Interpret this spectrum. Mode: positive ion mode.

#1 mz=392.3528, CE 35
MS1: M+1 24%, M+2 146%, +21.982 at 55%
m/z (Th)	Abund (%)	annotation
70.0650	100	C4H8N+
71.0491	3
71.0855	4	C5H11+
85.0132	3
86.9032	2
87.0439	3
89.0597	4
89.9822	2
151.0964	4
165.2038	2
220.7740	3
222.0984	3
259.8443	3
262.7855	2
337.9912	3
389.6873	3
392.3540	7	C25H46NO2+ precursor
Result: Ion formula probably C25H46NO2+. Observed at 4.0 min.

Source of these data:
Sample origin: Homo sapiens
Instrument: Obitrap ID-X Tribrid
Method: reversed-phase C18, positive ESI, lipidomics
Decomposition stage: Fresh
Time: 2-10 days (fresh, pre-placement)
Material: tibial bone
Clinical group: deceased body donor
Data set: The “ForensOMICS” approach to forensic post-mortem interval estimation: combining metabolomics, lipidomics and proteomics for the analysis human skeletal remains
